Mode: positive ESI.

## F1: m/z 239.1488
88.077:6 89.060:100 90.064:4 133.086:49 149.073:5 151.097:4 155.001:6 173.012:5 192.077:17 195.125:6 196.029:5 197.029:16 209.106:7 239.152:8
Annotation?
Fragments: 151.097 C6H15O4+, 89.060 C4H9O2+. [M+H]+ of C10H22O6; a weak lead is pentaethylene glycol, OCCOCCOCCOCCOCCO or something close to it. Estimated probability 0.58. Observed at 0.8 min.
Ranked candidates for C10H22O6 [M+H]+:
- 43% pentaethylene glycol, OCCOCCOCCOCCOCCO
- 57% other

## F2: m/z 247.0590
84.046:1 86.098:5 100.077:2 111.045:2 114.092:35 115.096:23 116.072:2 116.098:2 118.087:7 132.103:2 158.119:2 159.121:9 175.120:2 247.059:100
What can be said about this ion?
By mass alone: 118.087 C5H12NO2+, 116.072 C5H10NO2+, 100.077 C5H10NO+. Formula: undetermined. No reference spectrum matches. Observed at 0.8 min.

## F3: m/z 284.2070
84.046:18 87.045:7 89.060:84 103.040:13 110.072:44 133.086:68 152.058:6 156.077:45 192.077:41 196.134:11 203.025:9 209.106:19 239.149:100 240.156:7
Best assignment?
Neutral losses: C2H7N to 239.149. Likely formula C12H26O6 ([M+NH4]+, ion C12H30NO6+). A better scan would help confirm this. Estimated probability 0.76. Observed at 0.8 min.

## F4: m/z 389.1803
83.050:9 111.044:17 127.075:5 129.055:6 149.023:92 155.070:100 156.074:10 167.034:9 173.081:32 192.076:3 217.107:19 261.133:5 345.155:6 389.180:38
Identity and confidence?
Fragment formulas: 217.107 C10H17O5+, 167.034 C8H7O4+, 149.023 C8H5O3+, 111.044 C6H7O2+. Tentatively 1,4,7,14,17-pentaoxacyclotricosane-8,13,18,23-tetrone, O=C1CCCCC(=O)OCCOC(=O)CCCCC(=O)OCCOCCO1 (C18H28O9, [M+H]+). Estimated probability 0.65. Observed at 0.8 min.
Ranked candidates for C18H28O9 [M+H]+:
- 65% 1,4,7,14,17-pentaoxacyclotricosane-8,13,18,23-tetrone, O=C1CCCCC(=O)OCCOC(=O)CCCCC(=O)OCCOCCO1
- 35% other

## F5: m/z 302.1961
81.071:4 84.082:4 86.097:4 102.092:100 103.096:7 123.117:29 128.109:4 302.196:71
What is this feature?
Fragments: 123.117 C9H15+, 102.092 C5H12NO+, 86.097 C5H12N+. Tentatively CC1(C)CC(OC(=O)CCC(=O)O)CC(C)(C)N1CCO (C15H27NO5, [M+H]+). Estimated probability 0.66. Observed at 0.8 min.
Ranked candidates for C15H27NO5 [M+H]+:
- 66% CC1(C)CC(OC(=O)CCC(=O)O)CC(C)(C)N1CCO
- 5% CC1(C)CC(O)CC(C)(C)N1CCOC(=O)CCC(=O)O
- 4% CCON1C(C)(C)CC(OC(=O)CCC(=O)O)CC1(C)C
- 3% CC(O)N1C(C)(C)CC(OC(=O)CCC(=O)O)CC1(C)C
- 22% other

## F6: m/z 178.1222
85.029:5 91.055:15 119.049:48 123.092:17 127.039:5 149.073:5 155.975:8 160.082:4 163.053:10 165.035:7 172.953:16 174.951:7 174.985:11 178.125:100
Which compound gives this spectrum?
Neutral losses: C3H9N to 119.049. By mass alone: 123.092 C7H11N2+, 91.055 C7H7+. Formula: undetermined. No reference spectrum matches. Observed at 0.8 min.

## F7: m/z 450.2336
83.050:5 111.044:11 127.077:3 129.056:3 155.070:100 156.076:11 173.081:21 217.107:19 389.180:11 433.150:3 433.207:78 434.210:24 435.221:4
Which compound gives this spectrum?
Neutral losses: NH3 to 433.207. Fragment formulas: 433.207 C20H33O10+, 389.180 C18H29O9+, 217.107 C10H17O5+. Likely 1,4,7,14,17,20-hexaoxacyclohexacosane-8,13,21,26-tetrone, O=C1CCCCC(=O)OCCOCCOC(=O)CCCCC(=O)OCCOCCO1 (C20H32O10, [M+NH4]+). Estimated probability 0.74. Observed at 0.9 min.
Ranked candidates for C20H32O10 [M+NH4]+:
- 74% 1,4,7,14,17,20-hexaoxacyclohexacosane-8,13,21,26-tetrone, O=C1CCCCC(=O)OCCOCCOC(=O)CCCCC(=O)OCCOCCO1
- 26% other

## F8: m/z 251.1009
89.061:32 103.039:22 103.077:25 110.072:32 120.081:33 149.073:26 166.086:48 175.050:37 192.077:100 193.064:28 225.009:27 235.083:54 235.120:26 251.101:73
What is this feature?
Composition C10H16N2NaO4+; not identified further. Another ion of the same compound would help confirm this. Observed at 0.9 min.

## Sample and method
Source: Homo sapiens
Acquired on: Q Exactive
Study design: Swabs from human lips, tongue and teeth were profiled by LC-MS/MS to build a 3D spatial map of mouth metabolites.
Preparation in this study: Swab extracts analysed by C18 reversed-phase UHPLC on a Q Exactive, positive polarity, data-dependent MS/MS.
Material: mouth swab
Method: C18 RP-UHPLC, Q Exactive, positive mode
Project: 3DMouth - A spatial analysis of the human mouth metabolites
